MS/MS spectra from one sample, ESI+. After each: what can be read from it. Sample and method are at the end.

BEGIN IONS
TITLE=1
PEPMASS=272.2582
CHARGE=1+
81.0705 7 C6H9+
95.0870 7
104.0710 21 C4H10NO2+
151.1138 6
199.0965 7
237.1849 8
240.2320 29 C15H30NO+ loss of CH4O
241.2356 12
254.2475 13 C16H32NO+ loss of H2O
272.2578 100 C16H34NO2+ (precursor)
END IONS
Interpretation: Best ion formula, uncertain: C16H34NO2+. Eluted at 273 s.

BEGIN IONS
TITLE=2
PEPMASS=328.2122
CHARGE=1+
81.0705 43 C6H9+
93.0704 100 C7H9+
95.0860 54 C7H11+
99.0445 92 C5H7O2+
107.0858 33 C8H11+
109.1016 44 C8H13+
111.0807 57 C7H11O+
125.0963 46
155.1066 34 C9H15O2+
291.1953 34
END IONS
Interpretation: Likely formula C17H26O5 ([M+NH4]+, ion C17H30NO5+). Eluted at 273 s.

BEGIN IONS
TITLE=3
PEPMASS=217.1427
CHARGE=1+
83.0861 100 C6H11+
97.1016 58 C7H13+
107.0859 32 C8H11+
111.0807 68 C7H11O+
125.0962 92
135.0804 18
139.0754 40 C8H11O2+ loss of C3H10O2
157.0860 41 C8H13O3+ loss of C3H8O
189.1120 47 C9H17O4+ loss of C2H4
203.1276 73 C10H19O4+ loss of CH2
END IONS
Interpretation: Tentatively 10-Methoxy-10-oxodecanoic acid, COC(=O)CCCCCCCCC(=O)O or a related isomer (C11H20O4, [M+H]+). Eluted at 274 s.

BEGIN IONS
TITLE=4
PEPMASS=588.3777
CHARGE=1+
81.0705 40 C6H9+
95.0860 52 C7H11+
99.0446 54 C5H7O2+
107.0859 72 C8H11+
109.1028 44
123.0806 54
125.0963 100
143.1068 44 C8H15O2+
227.1275 68 C12H19O4+
245.1423 65 C15H19NO2+•
END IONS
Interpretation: Best ion formula, uncertain: C30H54NO10+. Eluted at 274 s.

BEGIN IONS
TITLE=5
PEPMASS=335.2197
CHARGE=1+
81.0705 15 C6H9+
93.0704 15 C7H9+
95.0861 20 C7H11+
107.0859 21 C8H11+
121.1015 14
125.0962 18
195.0653 26
251.1276 24
274.1931 15
335.2190 100 C18H32NaO4+ (precursor)
END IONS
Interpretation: Likely formula C18H32O4 ([M+Na]+, ion C18H32NaO4+). This scan alone may not settle the call. Eluted at 274 s.

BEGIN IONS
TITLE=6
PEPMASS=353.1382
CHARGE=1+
81.0705 5 C6H9+
93.0704 7 C7H9+
95.0861 7 C7H11+
109.1015 5 C8H13+
179.0338 15 C9H7O4+
233.0807 100 C13H13O4+
234.0841 19
281.2107 6
299.0912 5 C17H15O5+ loss of C4H6
353.1381 48 C21H21O5+ (precursor)
END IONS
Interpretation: Likely formula C21H20O5 ([M+H]+, ion C21H21O5+). Eluted at 276 s.
Possible structures for C21H20O5 [M+H]+ (probability): Cc1c(O)c2c(c(C(=O)C=Cc3ccc(O)cc3)c1O)OC(C)(C)C=C2, p=5%; C=C(C)C=Cc1c(O)cc(OC)c2c1OC(c1ccc(O)cc1)CC2=O, p=4%; C=C(C)C1Cc2c(cc(OC)c3c2OC(c2ccc(O)cc2)CC3=O)O1 (in silico), p=4%; something else, p=87%

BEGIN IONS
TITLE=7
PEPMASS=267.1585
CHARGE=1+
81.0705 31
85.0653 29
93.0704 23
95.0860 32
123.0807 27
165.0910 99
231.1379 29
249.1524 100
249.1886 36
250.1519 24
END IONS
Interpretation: Precursor loses 2 H2O to 231.1379. Low-mass fragments fit 95.0860 C7H11+, 93.0704 C7H9+, 85.0653 C5H9O+, 81.0705 C6H9+. No confident formula. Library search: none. Eluted at 277 s.

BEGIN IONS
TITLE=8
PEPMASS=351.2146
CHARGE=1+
81.0705 21 C6H9+
93.0704 21 C7H9+
95.0860 19 C7H11+
99.0809 14 C6H11O+
107.0859 19 C8H11+
119.0858 12 C9H11+
133.1012 13
233.0808 60
275.1274 35
351.2147 100 C18H32NaO5+ (precursor)
END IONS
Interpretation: Best ion formula, uncertain: C18H32NaO5+. Another ion of the same compound would help confirm this. Eluted at 277 s.

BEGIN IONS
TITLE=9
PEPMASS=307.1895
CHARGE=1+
93.0703 54 C7H9+
95.0870 38
107.0859 42 C8H11+
127.1135 35
135.0805 58
147.1167 49 C11H15+
153.0930 45
289.2210 33
291.2002 45
307.1893 100 C18H27O4+ (precursor)
END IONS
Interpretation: Best ion formula, uncertain: C18H27O4+. This scan alone may not settle the call. Eluted at 278 s.

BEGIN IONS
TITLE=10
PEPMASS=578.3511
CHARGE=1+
83.0497 56 C5H7O+
83.0861 38 C6H11+
93.0704 39 C7H9+
97.1016 39 C7H13+
107.0859 57 C8H11+
109.0653 38 C7H9O+
111.0807 46 C7H11O+
125.0962 100
189.1137 56
227.1270 53 C12H19O4+
END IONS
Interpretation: Best ion formula, uncertain: C28H52NO11+. This scan alone may not settle the call. Eluted at 278 s.

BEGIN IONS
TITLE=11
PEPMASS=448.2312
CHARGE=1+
81.0342 4 C5H5O+
107.0859 5 C8H11+
125.0964 3
129.0564 3
133.0649 100 C9H9O+
134.0682 13
151.0754 5 C9H11O2+
279.1226 8 C15H19O5+
297.1330 33 C15H21O6+
298.1368 6
END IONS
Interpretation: Best ion formula, uncertain: C24H34NO7+. This scan alone may not settle the call. Eluted at 279 s.

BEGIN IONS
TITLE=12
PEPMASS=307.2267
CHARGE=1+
93.0703 90 C7H9+
107.0859 73 C8H11+
127.1119 67 C8H15O+
135.0805 94
147.1168 100 C11H15+
153.0909 93 C9H13O2+
189.1273 48 C13H17O+
207.1411 59
289.2210 69
291.1948 54 C18H27O3+ loss of CH4
END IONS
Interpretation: Likely formula C19H30O3 ([M+H]+, ion C19H31O3+). Eluted at 279 s.

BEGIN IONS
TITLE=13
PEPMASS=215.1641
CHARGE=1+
81.0705 38 C6H9+
83.0861 22 C6H11+
93.0703 15 C7H9+
95.0860 10 C7H11+
109.1014 9 C8H13+
123.1170 100 C9H15+ loss of C3H8O3
124.1203 11
133.1012 39
151.1117 12 C10H15O+ loss of C2H8O2
187.1328 60 C10H19O3+ loss of C2H4
END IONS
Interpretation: Tentatively ethyl 9-oxodecanoate, CCOC(=O)CCCCCCCC(C)=O or a related isomer (C12H22O3, [M+H]+). Eluted at 281 s.
Possible structures for C12H22O3 [M+H]+ (probability): ethyl 9-oxodecanoate, CCOC(=O)CCCCCCCC(C)=O, p=43%; something else, p=57%

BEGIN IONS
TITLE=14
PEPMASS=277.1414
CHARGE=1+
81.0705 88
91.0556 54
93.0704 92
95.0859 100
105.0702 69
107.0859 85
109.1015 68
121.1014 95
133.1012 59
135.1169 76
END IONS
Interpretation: Low-mass fragments fit 135.1169 C10H15+, 109.1015 C8H13+, 107.0859 C8H11+, 105.0702 C8H9+, 95.0859 C7H11+, 93.0704 C7H9+, 81.0705 C6H9+. No confident formula. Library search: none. Eluted at 281 s.

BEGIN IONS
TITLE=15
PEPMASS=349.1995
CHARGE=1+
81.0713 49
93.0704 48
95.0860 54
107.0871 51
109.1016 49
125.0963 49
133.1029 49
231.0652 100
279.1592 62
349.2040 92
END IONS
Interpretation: Low-mass fragments fit 109.1016 C8H13+, 95.0860 C7H11+, 93.0704 C7H9+. No confident formula. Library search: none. Eluted at 283 s.

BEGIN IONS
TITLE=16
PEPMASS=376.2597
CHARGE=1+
81.0705 18 C6H9+
107.0859 18 C8H11+
109.1015 39 C8H13+
125.0962 24
155.1066 29 C9H15O2+
173.1173 63 C9H17O3+
195.1379 17 C12H19O2+
201.1515 38 C14H19N+•
277.2160 31 C18H29O2+ loss of C3H5N3O
376.2593 100 C21H34N3O3+ (precursor)
END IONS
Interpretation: Likely formula C21H33N3O3 ([M+H]+, ion C21H34N3O3+). Eluted at 284 s.
Possible structures for C21H33N3O3 [M+H]+ (probability): CC(C)(C)C(=O)Nc1cc(NC(=O)C(C)(C)C)cc(NC(=O)C(C)(C)C)c1, p=43%; CC(C)(C)C(=O)Nc1ccc(NC(=O)C(C)(C)C)c(NC(=O)C(C)(C)C)c1, p=3%; N-[3,5-bis(2-methylbutanoylamino)phenyl]-2-methylbutanamide, CCC(C)C(=O)Nc1cc(NC(=O)C(C)CC)cc(NC(=O)C(C)CC)c1, p=3%; something else, p=51%

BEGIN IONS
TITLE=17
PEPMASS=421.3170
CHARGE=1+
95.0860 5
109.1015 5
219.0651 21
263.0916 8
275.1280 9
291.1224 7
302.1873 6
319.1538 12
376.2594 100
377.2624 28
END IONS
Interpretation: Precursor loses C2H7N to 376.2594. Low-mass fragments fit 95.0860 C7H11+. No confident formula. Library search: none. Eluted at 285 s.

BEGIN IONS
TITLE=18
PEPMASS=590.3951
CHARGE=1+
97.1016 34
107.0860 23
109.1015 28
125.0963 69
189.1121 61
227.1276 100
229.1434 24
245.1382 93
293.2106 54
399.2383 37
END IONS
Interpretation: Low-mass fragments fit 109.1015 C8H13+, 107.0860 C8H11+, 97.1016 C7H13+. Formula candidates: C36H52N3O4+ (87% of fragment height). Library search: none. Eluted at 286 s.

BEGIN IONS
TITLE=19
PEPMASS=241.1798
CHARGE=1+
81.0705 100 C6H9+
93.0704 70 C7H9+
95.0860 40 C7H11+
107.0858 41 C8H11+
121.1014 26
133.1012 36
135.1169 41 C10H15+
149.1325 87 C11H17+ loss of C3H8O3
159.1168 46 C12H15+ loss of C2H10O3
195.1380 45 C12H19O2+ loss of C2H6O
END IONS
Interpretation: Tentatively the lipid FA 12:2;O ethyl ester (C14H24O3, [M+H]+). Eluted at 286 s.

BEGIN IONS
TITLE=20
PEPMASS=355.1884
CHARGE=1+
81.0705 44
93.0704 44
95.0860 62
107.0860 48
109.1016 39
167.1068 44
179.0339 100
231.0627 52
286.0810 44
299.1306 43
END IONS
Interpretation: Low-mass fragments fit 109.1016 C8H13+, 107.0860 C8H11+, 95.0860 C7H11+, 93.0704 C7H9+, 81.0705 C6H9+. Formula candidates: C15H32O7P+ (76% of fragment height). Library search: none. Eluted at 288 s.

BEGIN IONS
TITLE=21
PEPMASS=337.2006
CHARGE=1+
81.0705 56 C6H9+
95.0861 56 C7H11+
107.0860 75 C8H11+
136.0758 97
165.0912 62 C10H13O2+
179.0339 83 C9H7O4+
219.0654 100
221.1535 83 C14H21O2+
251.0913 58 C13H15O5+ loss of C6H14
337.2033 67 C19H29O5+ (precursor)
END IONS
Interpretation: Best ion formula, uncertain: C19H29O5+. Eluted at 288 s.

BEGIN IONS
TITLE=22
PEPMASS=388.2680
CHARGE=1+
81.0705 24 C6H9+
91.0547 24 C7H7+
93.0704 100 C7H9+
95.0496 16 C6H7O+
95.0860 21 C7H11+
107.0871 18
109.1016 20 C8H13+
111.0808 33 C7H11O+
121.1014 16
167.1066 19 C10H15O2+
END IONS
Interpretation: Best ion formula, uncertain: C18H39NNaO6+. Another ion of the same compound would help confirm this. Eluted at 289 s.

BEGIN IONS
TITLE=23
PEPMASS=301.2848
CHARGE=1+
95.0860 4 C7H11+
107.0495 12 C7H7O+
141.0910 5 C8H13O2+
181.0495 15
191.0338 12
197.0808 7
240.2320 100 C15H30NO+ loss of C2H7NO
241.2354 19
269.2667 8
301.2844 11 C17H37N2O2+ (precursor)
END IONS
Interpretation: Likely formula C17H36N2O2 ([M+H]+, ion C17H37N2O2+). Eluted at 292 s.
Possible structures (probability): lauramidopropyl dimethylamine oxide, CCCCCCCCCCCC(=O)NCCC[N+](C)(C)[O-] as [M+H]+, p=30%; N-[3-(1-hydroxyethylamino)propyl]dodecanamide, CCCCCCCCCCCC(=O)NCCCNC(C)O as [M+H]+, p=7%; 3-(dodecanoylamino)propyl-hydroxy-dimethylazanium, CCCCCCCCCCCC(=O)NCCC[N+](C)(C)O as [M]+, p=6%; N-[3-(2-hydroxyethylamino)propyl]dodecanamide, CCCCCCCCCCCC(=O)NCCCNCCO as [M+H]+, p=3%; something else, p=54%

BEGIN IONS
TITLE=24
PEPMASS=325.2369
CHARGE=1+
81.0704 77 C6H9+
93.0704 63 C7H9+
95.0860 96 C7H11+
99.0809 77 C6H11O+
107.0859 56 C8H11+
109.1015 100 C8H13+
121.1028 46
137.0597 63 C8H9O2+
151.1119 69 C10H15O+
293.2106 77 C18H29O3+ loss of CH4O
END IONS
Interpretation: Best ion formula, uncertain: C19H33O4+. Eluted at 292 s.

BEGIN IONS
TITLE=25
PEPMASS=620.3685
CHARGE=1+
97.1016 31 C7H13+
107.0859 24 C8H11+
125.0963 62
153.0913 20 C9H13O2+
189.1121 55 C9H17O4+
227.1276 100 C12H19O4+
228.1308 17
245.1378 27 C12H21O5+
397.2214 41 C19H31N3O6+•
415.2327 41
END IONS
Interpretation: Best ion formula, uncertain: C36H50N3O6+. Another ion of the same compound would help confirm this. Eluted at 293 s.

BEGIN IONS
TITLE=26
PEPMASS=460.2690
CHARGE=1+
107.0859 5 C8H11+
119.0857 100 C9H11+
120.0890 11
129.0547 3
133.0648 2
135.0805 24
136.0838 3
147.0651 2
281.1380 3
415.2111 6 C24H31O6+ loss of C2H7N
END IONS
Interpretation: Best ion formula, uncertain: C26H38NO6+. This scan alone may not settle the call. Eluted at 293 s.

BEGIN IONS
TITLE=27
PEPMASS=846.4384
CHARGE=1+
83.0497 2
91.0547 2
107.0859 6 C8H11+
119.0858 100 C9H11+
120.0891 9
129.0548 3
135.0805 27
281.1382 5 C15H21O5+
415.2113 19 C24H31O6+
416.2148 6
END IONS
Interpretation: Best ion formula, uncertain: C48H64NO12+. Another ion of the same compound would help confirm this. Eluted at 294 s.

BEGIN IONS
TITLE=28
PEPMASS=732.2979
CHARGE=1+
117.0337 5 C8H5O+
137.0598 15 C8H9O2+
145.0284 31 C9H5O2+
146.0317 3
151.0755 3
163.0753 3
177.0547 100 C10H9O3+
178.0579 11
203.1068 4 C13H15O2+
318.3001 6
END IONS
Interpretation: [M+NH4]+ of C40H42O12; best candidate, uncertain: COc1cc(C=CC(=O)OCC(Cc2ccc(O)c(OC)c2)C(COC(=O)C=Cc2ccc(O)c(OC)c2)Cc2ccc(O)c(OC)c2)ccc1O. Class: Dibenzylbutane lignans. Eluted at 295 s.
Possible structures for C40H42O12 [M+NH4]+ (probability): COc1cc(C=CC(=O)OCC(Cc2ccc(O)c(OC)c2)C(COC(=O)C=Cc2ccc(O)c(OC)c2)Cc2ccc(O)c(OC)c2)ccc1O, p=63%; COc1ccc(C=CC(=O)OCC(Cc2ccc(O)c(OC)c2)C(COC(=O)C=Cc2ccc(O)c(OC)c2)Cc2ccc(O)c(OC)c2)cc1O, p=7%; something else, p=30%

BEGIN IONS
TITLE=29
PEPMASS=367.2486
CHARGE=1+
99.0809 19 C6H11O+
125.0962 17
167.0339 42 C8H7O4+
207.0652 35
223.0964 100 C12H15O4+
225.0757 99 C11H13O5+
226.0791 16
281.1381 23 C15H21O5+ loss of C6H14
293.2108 62 C18H29O3+ loss of C3H6O2
367.2477 19 C21H35O5+ (precursor)
END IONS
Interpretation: Best ion formula, uncertain: C21H35O5+. Eluted at 295 s.
Possible structures for C21H34O5 [M+H]+ (probability): Cortolone, CC12CCC(O)CC1CCC1C2C(=O)CC2(C)C1CCC2(O)C(O)CO, p=21%; something else, p=79%

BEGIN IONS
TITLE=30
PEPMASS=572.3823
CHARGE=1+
81.0705 51 C6H9+
93.0705 63 C7H9+
95.0861 63 C7H11+
99.0445 54 C5H7O2+
107.0859 74 C8H11+
109.0652 45 C7H9O+
109.1016 52 C8H13+
123.0807 56
125.0964 100
133.1014 45
END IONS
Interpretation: Best ion formula, uncertain: C30H54NO9+. The call may need more than this one scan. Eluted at 295 s.

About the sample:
Listed for the study as a whole: Homo sapiens, environmental samples
MS platform: Orbitrap (Q-Exactive)
Preparation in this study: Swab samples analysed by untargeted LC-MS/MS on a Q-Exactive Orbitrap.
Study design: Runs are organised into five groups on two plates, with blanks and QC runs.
Run details: material: swab
Repository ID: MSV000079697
